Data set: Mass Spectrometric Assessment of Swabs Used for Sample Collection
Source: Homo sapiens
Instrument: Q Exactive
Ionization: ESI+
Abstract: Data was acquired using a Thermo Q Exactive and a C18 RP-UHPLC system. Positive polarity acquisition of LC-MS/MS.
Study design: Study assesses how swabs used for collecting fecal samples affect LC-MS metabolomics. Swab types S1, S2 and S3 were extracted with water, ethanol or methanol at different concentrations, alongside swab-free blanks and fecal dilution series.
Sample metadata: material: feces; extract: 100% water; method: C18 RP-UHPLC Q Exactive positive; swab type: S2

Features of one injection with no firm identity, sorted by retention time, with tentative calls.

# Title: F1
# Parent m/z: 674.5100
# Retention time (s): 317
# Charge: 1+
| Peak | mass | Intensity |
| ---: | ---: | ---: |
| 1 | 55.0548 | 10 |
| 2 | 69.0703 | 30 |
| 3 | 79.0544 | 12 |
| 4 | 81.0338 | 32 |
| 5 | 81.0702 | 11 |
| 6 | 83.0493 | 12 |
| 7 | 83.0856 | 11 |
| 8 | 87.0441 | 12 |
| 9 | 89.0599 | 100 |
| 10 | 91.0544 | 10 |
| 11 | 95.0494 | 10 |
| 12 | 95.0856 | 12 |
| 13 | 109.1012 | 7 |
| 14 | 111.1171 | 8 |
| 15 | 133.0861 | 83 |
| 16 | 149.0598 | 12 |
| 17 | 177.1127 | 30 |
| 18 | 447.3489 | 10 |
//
Low-mass fragments fit 133.0861 C6H13O3+, 111.1171 C8H15+, 109.1012 C8H13+, 95.0856 C7H11+, 95.0494 C6H7O+, 91.0544 C7H7+, 89.0599 C4H9O2+, 87.0441 C4H7O2+, 83.0856 C6H11+, 83.0493 C5H7O+, 81.0702 C6H9+, 81.0338 C5H5O+, 79.0544 C6H7+, 69.0703 C5H9+, 55.0548 C4H7+. Formula: undetermined. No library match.

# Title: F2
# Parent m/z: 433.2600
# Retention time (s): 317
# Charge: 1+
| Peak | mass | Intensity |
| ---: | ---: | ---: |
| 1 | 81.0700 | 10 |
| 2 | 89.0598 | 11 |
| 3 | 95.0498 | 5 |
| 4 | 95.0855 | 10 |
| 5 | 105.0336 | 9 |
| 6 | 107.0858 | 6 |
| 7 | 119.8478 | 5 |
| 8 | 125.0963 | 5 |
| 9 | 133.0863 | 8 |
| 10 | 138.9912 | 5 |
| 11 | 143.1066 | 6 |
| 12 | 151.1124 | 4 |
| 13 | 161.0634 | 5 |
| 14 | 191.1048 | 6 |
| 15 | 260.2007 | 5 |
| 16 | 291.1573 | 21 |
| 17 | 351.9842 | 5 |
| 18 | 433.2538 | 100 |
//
Low-mass fragments fit 151.1124 C10H15O+, 143.1066 C8H15O2+, 133.0863 C6H13O3+, 125.0963 C8H13O+, 107.0858 C8H11+, 95.0855 C7H11+, 95.0498 C6H7O+, 89.0598 C4H9O2+, 81.0700 C6H9+. Formula: undetermined. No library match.

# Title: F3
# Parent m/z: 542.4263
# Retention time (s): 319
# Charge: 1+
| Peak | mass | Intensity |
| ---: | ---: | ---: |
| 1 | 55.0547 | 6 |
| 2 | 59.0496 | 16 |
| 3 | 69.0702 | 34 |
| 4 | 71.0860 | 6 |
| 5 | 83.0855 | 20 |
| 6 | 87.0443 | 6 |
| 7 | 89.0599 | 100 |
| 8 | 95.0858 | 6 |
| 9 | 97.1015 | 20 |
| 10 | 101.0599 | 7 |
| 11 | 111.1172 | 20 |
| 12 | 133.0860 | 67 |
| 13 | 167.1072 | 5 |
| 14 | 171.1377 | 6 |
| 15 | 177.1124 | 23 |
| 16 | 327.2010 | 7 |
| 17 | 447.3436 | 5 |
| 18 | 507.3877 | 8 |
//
Likely formula C27H56O9 ([M+NH4]+, ion C27H60NO9+). Likely class: Organooxygen compounds.
Peak formulas, by exact mass: 507.3877 C27H55O8+; 327.2010 C14H31O8+; 177.1124 C8H17O4+; 171.1377 C10H19O2+; 167.1072 C10H15O2+; 133.0860 C6H13O3+; 111.1172 C8H15+; 101.0599 C5H9O2+; 97.1015 C7H13+; 95.0858 C7H11+; 89.0599 C4H9O2+; 87.0443 C4H7O2+; 83.0855 C6H11+; 71.0860 C5H11+; 69.0702 C5H9+; 59.0496 C3H7O+; 55.0547 C4H7+
Possible structures for C27H56O9 [M+NH4]+ (probability): 0.09 CCCCCCCCCCCC(O)COCCOCCOCCOCCOCCOCCOCCO (in silico); 0.05 CCCCCCCCCCCCOCOCCOCCOCCOCCOCCOCCOCCO; 0.86 other

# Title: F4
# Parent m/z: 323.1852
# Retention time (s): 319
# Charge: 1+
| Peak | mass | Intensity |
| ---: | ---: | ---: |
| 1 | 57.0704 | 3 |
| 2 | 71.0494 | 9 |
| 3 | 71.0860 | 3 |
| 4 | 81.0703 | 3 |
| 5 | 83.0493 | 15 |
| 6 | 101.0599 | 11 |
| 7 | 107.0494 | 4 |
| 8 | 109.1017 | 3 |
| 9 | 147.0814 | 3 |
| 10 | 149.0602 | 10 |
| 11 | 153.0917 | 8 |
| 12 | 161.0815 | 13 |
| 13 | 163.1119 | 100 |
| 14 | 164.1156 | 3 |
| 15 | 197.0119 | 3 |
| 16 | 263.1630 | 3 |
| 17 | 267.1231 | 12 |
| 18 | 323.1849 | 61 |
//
Tentative composition C18H27O5+.
Peak formulas, by exact mass: 323.1849 C18H27O5+ precursor; 267.1231 C14H19O5+; 163.1119 C11H15O+; 161.0815 C7H13O4+; 153.0917 C9H13O2+; 149.0602 C9H9O2+; 101.0599 C5H9O2+; 83.0493 C5H7O+; 71.0494 C4H7O+
Possible structures for C18H26O5 [M+H]+ (probability): 0.14 CC(C)(C)c1cc(CCC(=O)OCC2(CO)COC2)ccc1O (in silico); 0.86 other

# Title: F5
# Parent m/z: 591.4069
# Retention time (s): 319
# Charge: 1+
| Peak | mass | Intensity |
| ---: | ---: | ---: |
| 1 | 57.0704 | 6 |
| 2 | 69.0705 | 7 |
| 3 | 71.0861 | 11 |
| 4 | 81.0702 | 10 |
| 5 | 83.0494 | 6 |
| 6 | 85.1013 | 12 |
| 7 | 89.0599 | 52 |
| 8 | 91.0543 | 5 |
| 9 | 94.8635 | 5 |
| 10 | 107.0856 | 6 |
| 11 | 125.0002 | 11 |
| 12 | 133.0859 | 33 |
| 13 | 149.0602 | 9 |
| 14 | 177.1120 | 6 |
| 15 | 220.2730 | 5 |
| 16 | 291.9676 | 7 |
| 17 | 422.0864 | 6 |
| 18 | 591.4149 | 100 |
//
Low-mass fragments fit 133.0859 C6H13O3+, 107.0856 C8H11+, 91.0543 C7H7+, 89.0599 C4H9O2+, 85.1013 C6H13+, 83.0494 C5H7O+, 81.0702 C6H9+, 71.0861 C5H11+, 69.0705 C5H9+, 57.0704 C4H9+. Ranked ion formulas (unconfirmed): C29H60NaO10+, score 0.23. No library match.

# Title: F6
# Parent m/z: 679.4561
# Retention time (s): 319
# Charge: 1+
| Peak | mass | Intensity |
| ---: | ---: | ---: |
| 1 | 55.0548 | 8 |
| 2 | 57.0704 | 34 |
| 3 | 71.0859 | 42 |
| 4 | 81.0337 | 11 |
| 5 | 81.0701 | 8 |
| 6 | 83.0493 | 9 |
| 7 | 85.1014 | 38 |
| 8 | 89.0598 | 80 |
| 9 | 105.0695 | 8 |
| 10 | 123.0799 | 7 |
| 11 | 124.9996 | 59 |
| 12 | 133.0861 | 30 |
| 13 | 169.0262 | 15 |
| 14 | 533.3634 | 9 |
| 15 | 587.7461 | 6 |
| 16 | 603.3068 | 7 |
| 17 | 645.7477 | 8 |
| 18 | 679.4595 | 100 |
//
Low-mass fragments fit 133.0861 C6H13O3+, 105.0695 C8H9+, 89.0598 C4H9O2+, 85.1014 C6H13+, 83.0493 C5H7O+, 81.0701 C6H9+, 81.0337 C5H5O+, 71.0859 C5H11+, 57.0704 C4H9+, 55.0548 C4H7+. Formula: undetermined. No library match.

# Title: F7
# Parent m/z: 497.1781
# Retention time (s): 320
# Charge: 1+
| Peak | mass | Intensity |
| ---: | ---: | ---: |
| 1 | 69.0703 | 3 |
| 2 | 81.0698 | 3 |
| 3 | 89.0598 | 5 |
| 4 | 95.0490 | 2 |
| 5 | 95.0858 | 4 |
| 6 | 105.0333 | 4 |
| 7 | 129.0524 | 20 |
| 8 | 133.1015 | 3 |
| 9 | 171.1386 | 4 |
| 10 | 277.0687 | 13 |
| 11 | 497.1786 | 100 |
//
Tentative composition C25H30NaO9+. Another ion of the same compound would help confirm this.
Peak formulas, by exact mass: 497.1786 C25H30NaO9+ precursor; 277.0687 C12H14NaO6+; 171.1386 C10H19O2+; 133.1015 C10H13+; 129.0524 C4H10NaO3+; 105.0333 C7H5O+; 95.0858 C7H11+; 95.0490 C6H7O+; 89.0598 C4H9O2+; 81.0698 C6H9+; 69.0703 C5H9+

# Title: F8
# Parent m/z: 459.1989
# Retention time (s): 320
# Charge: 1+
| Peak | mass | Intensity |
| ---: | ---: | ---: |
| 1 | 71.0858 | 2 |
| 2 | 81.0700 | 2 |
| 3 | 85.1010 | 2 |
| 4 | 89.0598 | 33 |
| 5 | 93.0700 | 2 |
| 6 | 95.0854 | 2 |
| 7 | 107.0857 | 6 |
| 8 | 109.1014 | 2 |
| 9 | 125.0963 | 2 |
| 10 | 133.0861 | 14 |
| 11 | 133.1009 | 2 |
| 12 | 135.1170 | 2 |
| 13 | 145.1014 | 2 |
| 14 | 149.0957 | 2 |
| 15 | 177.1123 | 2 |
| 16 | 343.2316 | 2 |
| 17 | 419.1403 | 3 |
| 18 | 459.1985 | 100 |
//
Tentative composition C23H32NaO8+.
Peak formulas, by exact mass: 459.1985 C23H32NaO8+ precursor; 177.1123 C8H17O4+; 149.0957 C10H13O+; 145.1014 C11H13+; 135.1170 C10H15+; 133.1009 C10H13+; 133.0861 C6H13O3+; 125.0963 C8H13O+; 109.1014 C8H13+; 107.0857 C8H11+; 95.0854 C7H11+; 93.0700 C7H9+; 89.0598 C4H9O2+; 85.1010 C6H13+; 81.0700 C6H9+; 71.0858 C5H11+

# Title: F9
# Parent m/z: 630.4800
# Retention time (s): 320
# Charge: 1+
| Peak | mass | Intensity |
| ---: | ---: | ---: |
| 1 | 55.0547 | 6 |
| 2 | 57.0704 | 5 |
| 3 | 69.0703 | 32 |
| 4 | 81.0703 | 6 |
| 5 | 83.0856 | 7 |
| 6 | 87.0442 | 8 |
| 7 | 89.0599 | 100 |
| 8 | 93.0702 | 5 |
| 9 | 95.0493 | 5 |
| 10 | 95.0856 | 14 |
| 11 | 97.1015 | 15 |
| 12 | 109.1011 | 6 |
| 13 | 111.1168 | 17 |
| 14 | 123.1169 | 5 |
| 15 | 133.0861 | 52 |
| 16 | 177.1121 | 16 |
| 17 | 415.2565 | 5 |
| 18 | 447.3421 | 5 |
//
Tentatively CCCCCCCCCCCOCCOCCOCCOCCOCCOCCOCCOCCOCCOCCO or a related isomer (C31H64O11, [M+NH4]+).
Peak formulas, by exact mass: 177.1121 C8H17O4+; 133.0861 C6H13O3+; 123.1169 C9H15+; 111.1168 C8H15+; 109.1011 C8H13+; 97.1015 C7H13+; 95.0856 C7H11+; 95.0493 C6H7O+; 93.0702 C7H9+; 89.0599 C4H9O2+; 87.0442 C4H7O2+; 83.0856 C6H11+; 81.0703 C6H9+; 69.0703 C5H9+; 57.0704 C4H9+; 55.0547 C4H7+
Possible structures for C31H64O11 [M+NH4]+ (probability): 0.07 CCCCCCCCCCCC(O)COCCOCCOCCOCCOCCOCCOCCOCCOCCO (in silico); 0.03 CCCCCCCCCCCOCCOCCOCCOCCOCCOCCOCCOCCOCCOCCO; 0.90 other

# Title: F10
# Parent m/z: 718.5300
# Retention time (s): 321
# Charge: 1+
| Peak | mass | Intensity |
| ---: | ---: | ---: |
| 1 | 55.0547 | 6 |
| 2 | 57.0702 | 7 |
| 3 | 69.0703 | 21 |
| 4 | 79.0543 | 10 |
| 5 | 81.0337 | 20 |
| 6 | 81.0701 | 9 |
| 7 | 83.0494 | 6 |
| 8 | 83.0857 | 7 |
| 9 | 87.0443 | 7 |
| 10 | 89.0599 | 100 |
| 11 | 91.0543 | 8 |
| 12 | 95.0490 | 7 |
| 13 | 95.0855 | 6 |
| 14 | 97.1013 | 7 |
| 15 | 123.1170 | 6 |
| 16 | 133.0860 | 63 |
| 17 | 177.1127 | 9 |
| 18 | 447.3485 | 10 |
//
Tentatively CCCCCCCCCCCOCCOCCOCCOCCOCCOCCOCCOCCOCCOCCOCCOCCO or a related isomer (C35H72O13, [M+NH4]+).
Peak formulas, by exact mass: 177.1127 C8H17O4+; 133.0860 C6H13O3+; 123.1170 C9H15+; 97.1013 C7H13+; 95.0855 C7H11+; 95.0490 C6H7O+; 91.0543 C7H7+; 89.0599 C4H9O2+; 87.0443 C4H7O2+; 83.0857 C6H11+; 83.0494 C5H7O+; 81.0701 C6H9+; 81.0337 C5H5O+; 79.0543 C6H7+; 69.0703 C5H9+; 57.0702 C4H9+; 55.0547 C4H7+
Possible structures for C35H72O13 [M+NH4]+ (probability): 0.23 CCCCCCCCCCCOCCOCCOCCOCCOCCOCCOCCOCCOCCOCCOCCOCCO; 0.77 other

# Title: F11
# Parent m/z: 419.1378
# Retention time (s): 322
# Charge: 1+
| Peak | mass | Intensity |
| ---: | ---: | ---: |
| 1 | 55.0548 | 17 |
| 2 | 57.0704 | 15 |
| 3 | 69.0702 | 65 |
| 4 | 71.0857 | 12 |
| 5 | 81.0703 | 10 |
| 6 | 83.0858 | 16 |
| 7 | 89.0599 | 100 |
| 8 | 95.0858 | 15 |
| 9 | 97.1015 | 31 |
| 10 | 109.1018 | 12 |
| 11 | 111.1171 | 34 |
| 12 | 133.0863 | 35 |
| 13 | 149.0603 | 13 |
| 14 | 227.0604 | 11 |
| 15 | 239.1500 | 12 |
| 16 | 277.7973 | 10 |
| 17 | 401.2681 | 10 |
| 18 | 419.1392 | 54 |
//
Low-mass fragments fit 133.0863 C6H13O3+, 111.1171 C8H15+, 109.1018 C8H13+, 97.1015 C7H13+, 95.0858 C7H11+, 89.0599 C4H9O2+, 83.0858 C6H11+, 81.0703 C6H9+, 71.0857 C5H11+, 69.0702 C5H9+, 57.0704 C4H9+, 55.0548 C4H7+. Ranked ion formulas (unconfirmed): C19H23N4O5S+, score 0.42; C18H29O7P2+, score 0.17; C14H27O14+, score 0.10. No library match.

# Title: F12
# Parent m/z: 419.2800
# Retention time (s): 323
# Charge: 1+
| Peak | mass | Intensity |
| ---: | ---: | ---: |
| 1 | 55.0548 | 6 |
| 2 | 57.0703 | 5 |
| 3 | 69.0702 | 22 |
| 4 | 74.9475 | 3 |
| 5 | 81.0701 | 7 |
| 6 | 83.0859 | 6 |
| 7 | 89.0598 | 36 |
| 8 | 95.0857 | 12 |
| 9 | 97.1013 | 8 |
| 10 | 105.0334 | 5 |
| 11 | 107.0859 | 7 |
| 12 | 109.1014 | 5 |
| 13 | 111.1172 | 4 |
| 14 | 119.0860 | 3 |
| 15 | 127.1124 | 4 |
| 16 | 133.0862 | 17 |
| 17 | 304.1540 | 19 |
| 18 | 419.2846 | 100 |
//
Low-mass fragments fit 133.0862 C6H13O3+, 127.1124 C8H15O+, 119.0860 C9H11+, 111.1172 C8H15+, 109.1014 C8H13+, 107.0859 C8H11+, 97.1013 C7H13+, 95.0857 C7H11+, 89.0598 C4H9O2+, 83.0859 C6H11+, 81.0701 C6H9+, 69.0702 C5H9+, 57.0703 C4H9+, 55.0548 C4H7+. Formula: undetermined. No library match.

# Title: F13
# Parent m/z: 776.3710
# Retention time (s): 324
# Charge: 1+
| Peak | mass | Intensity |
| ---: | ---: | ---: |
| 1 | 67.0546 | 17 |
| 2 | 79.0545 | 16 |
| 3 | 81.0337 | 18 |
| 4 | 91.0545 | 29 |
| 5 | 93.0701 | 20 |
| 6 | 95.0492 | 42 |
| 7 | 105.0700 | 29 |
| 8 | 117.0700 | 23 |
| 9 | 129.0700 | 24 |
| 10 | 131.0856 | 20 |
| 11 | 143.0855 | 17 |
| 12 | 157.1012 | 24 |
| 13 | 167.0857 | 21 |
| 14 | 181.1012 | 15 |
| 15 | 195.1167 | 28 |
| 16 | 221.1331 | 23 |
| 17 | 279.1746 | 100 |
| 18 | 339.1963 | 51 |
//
Likely formula C36H54O17 ([M+NH4]+, ion C36H58NO17+).
Peak formulas, by exact mass: 339.1963 C22H27O3+; 279.1746 C20H23O+; 221.1331 C17H17+; 195.1167 C15H15+; 181.1012 C14H13+; 167.0857 C13H11+; 157.1012 C12H13+; 143.0855 C11H11+; 131.0856 C10H11+; 129.0700 C10H9+; 117.0700 C9H9+; 105.0700 C8H9+; 95.0492 C6H7O+; 93.0701 C7H9+; 91.0545 C7H7+; 81.0337 C5H5O+; 79.0545 C6H7+; 67.0546 C5H7+

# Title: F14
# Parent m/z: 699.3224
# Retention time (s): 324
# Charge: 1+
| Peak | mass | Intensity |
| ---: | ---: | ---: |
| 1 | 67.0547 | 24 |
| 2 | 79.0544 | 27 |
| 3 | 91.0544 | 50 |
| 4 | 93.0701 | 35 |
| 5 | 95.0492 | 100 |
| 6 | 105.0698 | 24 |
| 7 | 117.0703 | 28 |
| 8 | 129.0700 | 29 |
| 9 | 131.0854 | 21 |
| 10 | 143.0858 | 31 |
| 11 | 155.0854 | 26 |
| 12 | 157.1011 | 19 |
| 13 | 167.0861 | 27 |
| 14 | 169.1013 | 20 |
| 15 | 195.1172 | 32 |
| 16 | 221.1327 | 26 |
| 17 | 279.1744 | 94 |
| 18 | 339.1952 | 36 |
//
Tentative composition C34H51O15+.
Peak formulas, by exact mass: 339.1952 C22H27O3+; 279.1744 C20H23O+; 221.1327 C17H17+; 195.1172 C15H15+; 169.1013 C13H13+; 167.0861 C13H11+; 157.1011 C12H13+; 155.0854 C12H11+; 143.0858 C11H11+; 131.0854 C10H11+; 129.0700 C10H9+; 117.0703 C9H9+; 105.0698 C8H9+; 95.0492 C6H7O+; 93.0701 C7H9+; 91.0544 C7H7+; 79.0544 C6H7+; 67.0547 C5H7+

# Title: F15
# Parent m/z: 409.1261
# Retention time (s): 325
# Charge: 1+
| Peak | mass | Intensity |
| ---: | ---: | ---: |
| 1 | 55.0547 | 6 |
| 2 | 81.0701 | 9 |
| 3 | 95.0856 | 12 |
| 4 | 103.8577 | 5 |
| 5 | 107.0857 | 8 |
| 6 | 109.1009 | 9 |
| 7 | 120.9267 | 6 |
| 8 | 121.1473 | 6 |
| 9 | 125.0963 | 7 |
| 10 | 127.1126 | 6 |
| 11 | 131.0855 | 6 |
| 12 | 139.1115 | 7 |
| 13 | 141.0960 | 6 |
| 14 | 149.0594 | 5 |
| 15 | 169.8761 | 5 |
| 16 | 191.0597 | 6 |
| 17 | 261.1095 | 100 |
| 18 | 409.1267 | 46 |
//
Low-mass fragments fit 131.0855 C10H11+, 127.1126 C8H15O+, 125.0963 C8H13O+, 109.1009 C8H13+, 107.0857 C8H11+, 95.0856 C7H11+, 81.0701 C6H9+, 55.0547 C4H7+. Ranked ion formulas (unconfirmed): C21H22NaO7+, score 0.15. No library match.

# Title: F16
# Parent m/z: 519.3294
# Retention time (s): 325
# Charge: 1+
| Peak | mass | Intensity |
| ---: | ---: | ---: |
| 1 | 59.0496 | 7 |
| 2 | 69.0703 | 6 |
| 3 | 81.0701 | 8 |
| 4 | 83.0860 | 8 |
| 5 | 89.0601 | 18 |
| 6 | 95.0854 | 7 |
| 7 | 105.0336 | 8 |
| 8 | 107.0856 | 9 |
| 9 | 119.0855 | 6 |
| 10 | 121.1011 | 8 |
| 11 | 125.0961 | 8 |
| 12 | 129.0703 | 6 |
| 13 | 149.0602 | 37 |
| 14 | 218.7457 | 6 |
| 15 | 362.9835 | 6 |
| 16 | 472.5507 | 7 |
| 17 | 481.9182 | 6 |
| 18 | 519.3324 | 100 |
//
Low-mass fragments fit 129.0703 C10H9+, 125.0961 C8H13O+, 121.1011 C9H13+, 119.0855 C9H11+, 107.0856 C8H11+, 95.0854 C7H11+, 89.0601 C4H9O2+, 83.0860 C6H11+, 81.0701 C6H9+, 69.0703 C5H9+, 59.0496 C3H7O+. Ranked ion formulas (unconfirmed): C30H47O7+, score 0.14. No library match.

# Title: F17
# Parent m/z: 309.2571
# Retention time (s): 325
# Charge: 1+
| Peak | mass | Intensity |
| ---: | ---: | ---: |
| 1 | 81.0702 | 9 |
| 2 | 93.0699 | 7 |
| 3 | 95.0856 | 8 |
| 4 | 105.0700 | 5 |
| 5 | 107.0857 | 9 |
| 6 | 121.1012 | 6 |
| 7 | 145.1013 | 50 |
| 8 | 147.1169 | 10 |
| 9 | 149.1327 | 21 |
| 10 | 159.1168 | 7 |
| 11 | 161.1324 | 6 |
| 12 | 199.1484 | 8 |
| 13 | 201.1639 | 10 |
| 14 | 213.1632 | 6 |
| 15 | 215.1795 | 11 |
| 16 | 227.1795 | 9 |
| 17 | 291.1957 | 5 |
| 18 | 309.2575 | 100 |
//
Ranked ion formulas (unconfirmed): C23H33+, score 0.82. If C23H33+: assigned ions: 227.1795 C17H23+, 215.1795 C16H23+, 213.1632 C16H21+, 201.1639 C15H21+, 199.1484 C15H19+, 161.1324 C12H17+, 159.1168 C12H15+, 149.1327 C11H17+, 147.1169 C11H15+, 145.1013 C11H13+, 121.1012 C9H13+, 107.0857 C8H11+, 105.0700 C8H9+, 95.0856 C7H11+, 93.0699 C7H9+, 81.0702 C6H9+. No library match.

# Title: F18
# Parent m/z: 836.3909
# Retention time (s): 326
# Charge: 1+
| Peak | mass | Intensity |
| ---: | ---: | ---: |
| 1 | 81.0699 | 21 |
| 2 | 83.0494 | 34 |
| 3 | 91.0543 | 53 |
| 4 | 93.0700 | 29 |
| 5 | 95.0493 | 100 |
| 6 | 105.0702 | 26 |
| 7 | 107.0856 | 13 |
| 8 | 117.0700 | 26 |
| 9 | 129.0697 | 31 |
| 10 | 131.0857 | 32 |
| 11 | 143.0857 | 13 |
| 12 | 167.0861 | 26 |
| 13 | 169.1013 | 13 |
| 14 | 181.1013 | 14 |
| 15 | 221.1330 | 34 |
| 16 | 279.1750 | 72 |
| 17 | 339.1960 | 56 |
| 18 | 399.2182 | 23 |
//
Low-mass fragments fit 169.1013 C13H13+, 143.0857 C11H11+, 131.0857 C10H11+, 129.0697 C10H9+, 117.0700 C9H9+, 107.0856 C8H11+, 105.0702 C8H9+, 95.0493 C6H7O+, 93.0700 C7H9+, 91.0543 C7H7+, 83.0494 C5H7O+, 81.0699 C6H9+. Formula: undetermined. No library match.

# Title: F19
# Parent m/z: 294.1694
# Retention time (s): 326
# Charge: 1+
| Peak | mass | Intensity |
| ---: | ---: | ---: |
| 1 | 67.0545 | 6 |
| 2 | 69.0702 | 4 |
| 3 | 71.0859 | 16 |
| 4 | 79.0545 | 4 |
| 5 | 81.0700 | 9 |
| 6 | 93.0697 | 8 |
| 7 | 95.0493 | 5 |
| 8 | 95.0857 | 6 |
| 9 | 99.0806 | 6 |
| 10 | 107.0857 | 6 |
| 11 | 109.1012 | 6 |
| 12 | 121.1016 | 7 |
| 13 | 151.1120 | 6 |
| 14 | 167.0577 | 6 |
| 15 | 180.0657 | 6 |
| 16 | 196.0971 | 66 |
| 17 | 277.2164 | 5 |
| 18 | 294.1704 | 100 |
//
Tentative composition C16H24NO4+.
Peak formulas, by exact mass: 294.1704 C16H24NO4+ precursor; 196.0971 C10H14NO3+; 180.0657 C9H10NO3+; 151.1120 C10H15O+; 121.1016 C9H13+; 109.1012 C8H13+; 107.0857 C8H11+; 99.0806 C6H11O+; 95.0857 C7H11+; 95.0493 C6H7O+; 93.0697 C7H9+; 81.0700 C6H9+; 79.0545 C6H7+; 71.0859 C5H11+; 69.0702 C5H9+; 67.0545 C5H7+

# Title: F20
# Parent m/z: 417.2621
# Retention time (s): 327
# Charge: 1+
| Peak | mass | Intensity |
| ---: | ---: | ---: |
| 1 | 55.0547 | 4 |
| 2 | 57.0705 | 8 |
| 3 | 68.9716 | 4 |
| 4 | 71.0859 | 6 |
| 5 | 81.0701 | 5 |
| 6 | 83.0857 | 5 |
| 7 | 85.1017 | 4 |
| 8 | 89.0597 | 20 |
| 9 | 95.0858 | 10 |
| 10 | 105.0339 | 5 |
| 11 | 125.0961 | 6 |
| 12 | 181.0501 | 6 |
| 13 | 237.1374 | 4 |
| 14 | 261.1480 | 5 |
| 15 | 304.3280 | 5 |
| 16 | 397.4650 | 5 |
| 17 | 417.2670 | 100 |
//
Low-mass fragments fit 125.0961 C8H13O+, 95.0858 C7H11+, 89.0597 C4H9O2+, 85.1017 C6H13+, 83.0857 C6H11+, 81.0701 C6H9+, 71.0859 C5H11+, 57.0705 C4H9+, 55.0547 C4H7+. Ranked ion formulas (unconfirmed): C25H37O5+, score 0.41. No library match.

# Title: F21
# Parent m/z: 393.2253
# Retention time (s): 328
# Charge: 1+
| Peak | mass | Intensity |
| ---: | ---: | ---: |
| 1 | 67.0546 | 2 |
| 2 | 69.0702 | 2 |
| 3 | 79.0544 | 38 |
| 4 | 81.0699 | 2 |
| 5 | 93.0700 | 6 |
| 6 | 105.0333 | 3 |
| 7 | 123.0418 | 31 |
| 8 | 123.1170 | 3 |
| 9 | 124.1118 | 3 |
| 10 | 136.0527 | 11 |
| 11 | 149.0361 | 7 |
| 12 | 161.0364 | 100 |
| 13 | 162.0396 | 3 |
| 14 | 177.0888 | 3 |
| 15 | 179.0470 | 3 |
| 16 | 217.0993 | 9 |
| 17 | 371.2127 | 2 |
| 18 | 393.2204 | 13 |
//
Low-mass fragments fit 93.0700 C7H9+, 79.0544 C6H7+. Formula: undetermined. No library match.

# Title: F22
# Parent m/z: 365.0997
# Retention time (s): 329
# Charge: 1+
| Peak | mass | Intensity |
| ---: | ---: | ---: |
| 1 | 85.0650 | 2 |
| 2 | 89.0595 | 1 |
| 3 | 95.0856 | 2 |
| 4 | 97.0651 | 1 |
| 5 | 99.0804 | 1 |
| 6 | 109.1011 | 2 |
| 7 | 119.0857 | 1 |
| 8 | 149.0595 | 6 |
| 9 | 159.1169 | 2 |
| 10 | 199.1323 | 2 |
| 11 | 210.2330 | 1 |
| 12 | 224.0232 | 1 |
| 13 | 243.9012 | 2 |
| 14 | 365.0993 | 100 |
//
Ranked ion formulas (unconfirmed): C14H22O9P+, score 0.73; C16H22KO7+, score 0.13. Top candidate: [M+H]+ of C14H21O9P. If C14H22O9P+: fragment formulas: 199.1323 C11H19O3+, 159.1169 C12H15+, 149.0595 C9H9O2+, 119.0857 C9H11+, 109.1011 C8H13+, 99.0804 C6H11O+, 97.0651 C6H9O+, 95.0856 C7H11+, 89.0595 C4H9O2+, 85.0650 C5H9O+. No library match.

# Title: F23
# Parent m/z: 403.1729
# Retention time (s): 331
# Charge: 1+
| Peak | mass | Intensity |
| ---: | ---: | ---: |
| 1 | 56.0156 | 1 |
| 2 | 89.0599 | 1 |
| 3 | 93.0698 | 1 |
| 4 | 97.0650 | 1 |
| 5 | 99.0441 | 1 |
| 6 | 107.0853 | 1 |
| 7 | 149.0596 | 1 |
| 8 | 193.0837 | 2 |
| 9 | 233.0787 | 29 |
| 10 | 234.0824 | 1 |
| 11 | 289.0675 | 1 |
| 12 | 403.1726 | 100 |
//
Likely formula C20H28O7 ([M+Na]+, ion C20H28NaO7+).
Peak formulas, by exact mass: 403.1726 C20H28NaO7+ precursor; 289.0675 C13H14NaO6+; 233.0787 C11H14NaO4+; 193.0837 C9H14NaO3+; 149.0596 C9H9O2+; 93.0698 C7H9+

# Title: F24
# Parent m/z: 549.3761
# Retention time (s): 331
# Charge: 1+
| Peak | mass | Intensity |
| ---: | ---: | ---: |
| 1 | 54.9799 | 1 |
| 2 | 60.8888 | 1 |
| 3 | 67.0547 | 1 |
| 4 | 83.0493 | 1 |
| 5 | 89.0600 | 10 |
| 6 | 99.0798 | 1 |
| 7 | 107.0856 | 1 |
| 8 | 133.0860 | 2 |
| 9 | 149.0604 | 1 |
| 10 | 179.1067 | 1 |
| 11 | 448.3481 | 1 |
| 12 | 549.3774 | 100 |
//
Ranked ion formulas (unconfirmed): C30H54NaO7+, score 0.53. Top candidate: [M+Na]+ of C30H54O7. If C30H54NaO7+: fragments: 179.1067 C11H15O2+, 149.0604 C9H9O2+, 107.0856 C8H11+, 99.0798 C6H11O+, 83.0493 C5H7O+, 67.0547 C5H7+, 54.9799 NaO2+. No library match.

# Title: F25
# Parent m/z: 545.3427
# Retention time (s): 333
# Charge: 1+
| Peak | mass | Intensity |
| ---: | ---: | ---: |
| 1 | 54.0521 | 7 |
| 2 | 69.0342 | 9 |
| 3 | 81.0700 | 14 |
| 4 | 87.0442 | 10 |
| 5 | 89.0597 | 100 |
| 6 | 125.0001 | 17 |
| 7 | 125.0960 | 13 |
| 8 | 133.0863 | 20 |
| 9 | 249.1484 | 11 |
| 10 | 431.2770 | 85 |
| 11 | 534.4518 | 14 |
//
Low-mass fragments fit 133.0863 C6H13O3+, 89.0597 C4H9O2+, 87.0442 C4H7O2+, 81.0700 C6H9+, 69.0342 C4H5O+. Ranked ion formulas (unconfirmed): C27H49N2O9+, score 0.41; C30H50NaO7+, score 0.19. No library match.
